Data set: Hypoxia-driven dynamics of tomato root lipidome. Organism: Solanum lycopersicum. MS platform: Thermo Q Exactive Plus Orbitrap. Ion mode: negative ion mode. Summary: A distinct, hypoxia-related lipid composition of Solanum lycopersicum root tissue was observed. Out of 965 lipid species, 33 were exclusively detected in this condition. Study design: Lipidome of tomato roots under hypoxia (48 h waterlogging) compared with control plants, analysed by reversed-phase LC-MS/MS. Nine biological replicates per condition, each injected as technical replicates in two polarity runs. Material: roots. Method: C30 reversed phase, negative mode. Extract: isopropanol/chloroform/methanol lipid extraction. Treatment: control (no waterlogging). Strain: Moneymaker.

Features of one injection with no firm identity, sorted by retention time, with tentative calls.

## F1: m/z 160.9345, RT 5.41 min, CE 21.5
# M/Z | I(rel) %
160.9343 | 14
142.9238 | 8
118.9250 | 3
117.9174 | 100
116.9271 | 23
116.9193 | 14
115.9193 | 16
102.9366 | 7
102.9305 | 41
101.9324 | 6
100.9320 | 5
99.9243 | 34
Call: Reads as inorganic or metal-containing ion. Estimated probability 0.80. The spectrum may be mixed.

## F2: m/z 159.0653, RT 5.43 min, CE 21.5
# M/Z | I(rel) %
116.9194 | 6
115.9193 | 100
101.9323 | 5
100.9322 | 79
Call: Reads as inorganic or metal-containing ion. Estimated probability 0.80. The spectrum may be mixed.

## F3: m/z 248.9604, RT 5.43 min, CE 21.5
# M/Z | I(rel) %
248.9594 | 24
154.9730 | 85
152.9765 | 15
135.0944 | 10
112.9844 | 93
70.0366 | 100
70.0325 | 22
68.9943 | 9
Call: Reads as inorganic or metal-containing ion. Estimated probability 0.80.

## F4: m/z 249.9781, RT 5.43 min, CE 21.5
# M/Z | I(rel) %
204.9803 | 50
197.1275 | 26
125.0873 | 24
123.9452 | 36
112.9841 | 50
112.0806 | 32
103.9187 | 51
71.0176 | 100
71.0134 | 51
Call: Reads as inorganic or metal-containing ion. A better scan would help confirm this. Estimated probability 0.78. The spectrum may be mixed.

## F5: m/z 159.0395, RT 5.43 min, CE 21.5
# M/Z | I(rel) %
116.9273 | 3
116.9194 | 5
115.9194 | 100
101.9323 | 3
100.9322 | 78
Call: Reads as inorganic or metal-containing ion. Estimated probability 0.80. The spectrum may be mixed.

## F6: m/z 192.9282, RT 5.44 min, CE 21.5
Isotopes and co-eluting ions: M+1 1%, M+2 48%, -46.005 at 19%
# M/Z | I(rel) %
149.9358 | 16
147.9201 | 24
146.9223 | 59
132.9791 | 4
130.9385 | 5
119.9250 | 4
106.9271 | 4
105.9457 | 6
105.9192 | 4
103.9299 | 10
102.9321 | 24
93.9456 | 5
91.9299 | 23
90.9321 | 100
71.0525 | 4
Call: Reads as inorganic or metal-containing ion. Estimated probability 0.80.

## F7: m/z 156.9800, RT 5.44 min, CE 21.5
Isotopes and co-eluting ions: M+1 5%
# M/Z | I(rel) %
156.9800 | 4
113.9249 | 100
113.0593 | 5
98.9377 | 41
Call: Reads as inorganic or metal-containing ion. Estimated probability 0.80.

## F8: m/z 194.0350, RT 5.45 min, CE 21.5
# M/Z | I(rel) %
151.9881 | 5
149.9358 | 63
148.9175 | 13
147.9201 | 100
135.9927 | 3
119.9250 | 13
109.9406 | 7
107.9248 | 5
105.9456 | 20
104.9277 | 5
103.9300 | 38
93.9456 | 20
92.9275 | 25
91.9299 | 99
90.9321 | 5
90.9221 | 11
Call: Reads as inorganic or metal-containing ion. Estimated probability 0.80. The spectrum may be mixed.

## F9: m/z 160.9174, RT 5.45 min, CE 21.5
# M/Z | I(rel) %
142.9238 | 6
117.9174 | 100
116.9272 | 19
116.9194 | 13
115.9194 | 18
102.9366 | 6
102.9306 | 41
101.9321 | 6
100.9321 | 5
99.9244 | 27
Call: Reads as inorganic or metal-containing ion. Estimated probability 0.80. The spectrum may be mixed.

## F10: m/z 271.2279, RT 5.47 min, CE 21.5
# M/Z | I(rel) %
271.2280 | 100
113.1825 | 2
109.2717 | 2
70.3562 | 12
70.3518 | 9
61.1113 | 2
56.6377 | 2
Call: Ion formula probably C16H31O3-. A better scan would help confirm this.

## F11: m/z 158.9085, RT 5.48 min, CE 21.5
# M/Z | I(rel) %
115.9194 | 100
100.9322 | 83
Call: Reads as inorganic or metal-containing ion. Estimated probability 0.80. The spectrum may be mixed.

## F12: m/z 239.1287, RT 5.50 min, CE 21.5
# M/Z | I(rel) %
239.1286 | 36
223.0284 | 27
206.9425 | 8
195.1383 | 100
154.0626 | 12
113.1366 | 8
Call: Likely formula C13H20O4 ([M-H]-, ion C13H19O4-). A better scan would help confirm this. Estimated probability 0.92.
Chance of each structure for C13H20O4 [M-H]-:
CC(C)CC(=O)C1=C(O)C(CC(C)C)OC1=O, p=0.06
CC(C)(C)C(=O)C1(O)OC(=O)C=C1C(C)(C)C (in silico), p=0.06
other, p=0.88
Fragment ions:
154.0626 = C8H10O3-•
195.1383 = C12H19O2- loss of CO2
239.1286 = precursor

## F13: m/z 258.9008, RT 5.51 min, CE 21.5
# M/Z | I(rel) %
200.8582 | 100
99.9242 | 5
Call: Reads as inorganic or metal-containing ion. A better scan would help confirm this. Estimated probability 0.78.

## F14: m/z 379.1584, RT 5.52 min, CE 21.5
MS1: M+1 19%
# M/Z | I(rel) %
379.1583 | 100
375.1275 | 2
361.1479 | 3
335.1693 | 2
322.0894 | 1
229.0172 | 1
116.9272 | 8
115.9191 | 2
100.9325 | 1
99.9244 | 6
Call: Losses from the precursor: H2O to 361.1479, CO2 to 335.1693.

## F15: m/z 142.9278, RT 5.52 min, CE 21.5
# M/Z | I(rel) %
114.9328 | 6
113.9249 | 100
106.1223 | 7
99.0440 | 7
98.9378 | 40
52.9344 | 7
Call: Reads as inorganic or metal-containing ion. Estimated probability 0.80.

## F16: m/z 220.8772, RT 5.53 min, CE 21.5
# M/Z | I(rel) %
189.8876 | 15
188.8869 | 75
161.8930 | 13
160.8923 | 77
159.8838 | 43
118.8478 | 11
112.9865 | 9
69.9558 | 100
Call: Reads as inorganic or metal-containing ion. Estimated probability 0.80. The spectrum may be mixed.

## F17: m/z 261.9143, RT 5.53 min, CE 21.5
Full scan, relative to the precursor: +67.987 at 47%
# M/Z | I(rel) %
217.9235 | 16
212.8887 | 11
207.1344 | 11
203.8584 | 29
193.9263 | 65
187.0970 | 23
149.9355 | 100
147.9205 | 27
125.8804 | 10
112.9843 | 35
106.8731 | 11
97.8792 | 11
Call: Reads as inorganic or metal-containing ion. Estimated probability 0.80.

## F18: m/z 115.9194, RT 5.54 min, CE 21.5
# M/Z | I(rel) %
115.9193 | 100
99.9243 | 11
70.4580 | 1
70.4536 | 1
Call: Reads as inorganic or metal-containing ion. A better scan would help confirm this. Estimated probability 0.78.

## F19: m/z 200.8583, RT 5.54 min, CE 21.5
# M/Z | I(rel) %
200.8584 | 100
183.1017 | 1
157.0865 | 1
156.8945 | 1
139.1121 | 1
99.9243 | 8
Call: Reads as inorganic or metal-containing ion. Estimated probability 0.80.
